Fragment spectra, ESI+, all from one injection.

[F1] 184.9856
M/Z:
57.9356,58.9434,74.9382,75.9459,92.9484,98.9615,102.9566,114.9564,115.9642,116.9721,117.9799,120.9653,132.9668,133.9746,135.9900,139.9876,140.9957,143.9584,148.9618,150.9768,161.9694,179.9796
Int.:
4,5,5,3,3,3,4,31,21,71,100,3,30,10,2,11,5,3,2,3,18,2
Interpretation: Reads as inorganic or metal-containing ion. It comes off at 374 s.

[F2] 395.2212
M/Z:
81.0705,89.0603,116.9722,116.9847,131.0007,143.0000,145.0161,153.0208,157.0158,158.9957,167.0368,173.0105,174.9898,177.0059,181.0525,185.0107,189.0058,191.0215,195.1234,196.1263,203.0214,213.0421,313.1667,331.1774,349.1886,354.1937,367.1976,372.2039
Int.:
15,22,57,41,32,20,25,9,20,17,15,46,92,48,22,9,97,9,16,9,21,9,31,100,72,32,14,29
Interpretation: Fragments with one fitting formula: 89.0603 C4H9O2+, 81.0705 C6H9+. Often a marker: 89.0603 (polyethylene glycol unit); isomers are possible. It comes off at 383 s.

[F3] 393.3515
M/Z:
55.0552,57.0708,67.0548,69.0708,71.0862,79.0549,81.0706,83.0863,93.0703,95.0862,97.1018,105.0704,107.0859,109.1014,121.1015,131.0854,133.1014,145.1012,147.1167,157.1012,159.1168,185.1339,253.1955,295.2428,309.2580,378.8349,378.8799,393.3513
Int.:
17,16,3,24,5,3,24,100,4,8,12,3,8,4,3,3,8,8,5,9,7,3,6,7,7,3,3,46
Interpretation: Best ion formula, uncertain: C29H45+. It comes off at 380 s.
Annotated peaks: 393.3513 C29H45+ (precursor); 309.2580 C23H33+ (loss of C6H12); 295.2428 C22H31+ (loss of C7H14); 253.1955 C19H25+; 159.1168 C12H15+; 157.1012 C12H13+; 147.1167 C11H15+; 145.1012 C11H13+; 133.1014 C10H13+; 109.1014 C8H13+; 107.0859 C8H11+; 97.1018 C7H13+; 95.0862 C7H11+; 93.0703 C7H9+; 83.0863 C6H11+; 81.0706 C6H9+; 71.0862 C5H11+; 69.0708 C5H9+; 57.0708 C4H9+; 55.0552 C4H7+
Candidates, with the chance of each: 7alpha-Hydroxystigmasterol, CCC(C=CC(C)C1CCC2C3C(O)C=C4CC(O)CCC4(C)C3CCC12C)C(C)C as [M+H-2H2O]+, p=8%; CCC(C=CC(C)C1CCC2C3C=CC4=CC=CCC4(C)C3CCC12C)C(C)C as [M+H]+, p=5%; CCC(C=CC(C)C1CCC2C3CC=C4CC(O)CC(O)C4(C)C3CCC12C)C(C)C as [M+H-2H2O]+, p=5%; something else, p=82%

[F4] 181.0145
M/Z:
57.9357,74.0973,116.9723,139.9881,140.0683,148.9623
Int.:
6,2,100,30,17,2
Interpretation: Reads as inorganic or metal-containing ion. It comes off at 381 s.

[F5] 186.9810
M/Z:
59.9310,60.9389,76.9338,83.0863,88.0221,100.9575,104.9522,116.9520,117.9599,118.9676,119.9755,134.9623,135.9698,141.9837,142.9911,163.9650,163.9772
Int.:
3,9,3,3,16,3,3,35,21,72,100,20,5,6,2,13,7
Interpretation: Reads as inorganic or metal-containing ion. It comes off at 379 s.

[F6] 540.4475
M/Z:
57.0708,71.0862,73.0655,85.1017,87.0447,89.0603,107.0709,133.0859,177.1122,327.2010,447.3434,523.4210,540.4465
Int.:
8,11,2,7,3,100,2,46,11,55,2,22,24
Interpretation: [M+NH4]+ of C28H58O8; a weak lead is CCCCCCCCCCCCCCOCCOCCOCCOCCOCCOCCOCCO or something close to it. Class: Organooxygen compounds. It comes off at 370 s.
Annotated peaks: 540.4465 C28H62NO8+ (precursor); 523.4210 C28H59O8+ (loss of NH3); 327.2010 C14H31O8+; 85.1017 C6H13+; 71.0862 C5H11+; 57.0708 C4H9+
Candidates for C28H58O8 [M+NH4]+, with the chance of each: CCCCCCCCCCCCCCOCCOCCOCCOCCOCCOCCOCCO, p=61%; something else, p=39%

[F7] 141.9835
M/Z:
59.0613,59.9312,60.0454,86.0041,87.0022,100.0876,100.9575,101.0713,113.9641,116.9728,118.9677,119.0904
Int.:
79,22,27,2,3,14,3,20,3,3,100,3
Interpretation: Reads as inorganic or metal-containing ion. This scan alone may not settle the call. It comes off at 384 s.

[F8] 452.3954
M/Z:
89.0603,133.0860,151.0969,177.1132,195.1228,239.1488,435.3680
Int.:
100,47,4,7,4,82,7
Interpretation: [M+NH4]+ of C24H50O6; probably CCCCCCCCCCCCCCOCCOCCOCCOCCOCCO or a near isomer. Class: Organooxygen compounds. It comes off at 366 s.
Annotated peaks: 435.3680 C24H51O6+ (loss of NH3); 239.1488 C10H23O6+; 195.1228 C8H19O5+
Candidates for C24H50O6 [M+NH4]+, with the chance of each: CCCCCCCCCCCCCCOCCOCCOCCOCCOCCO, p=75%; something else, p=25%

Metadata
Source: Garcinia hanburyi
MS platform: Q Exactive
Preparation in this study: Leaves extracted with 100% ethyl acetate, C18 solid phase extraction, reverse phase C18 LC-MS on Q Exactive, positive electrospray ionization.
Material: leaves
Extract: ethyl acetate (100%)
Method: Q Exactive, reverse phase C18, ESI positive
Project: sdiv ecometabolomics toydataset
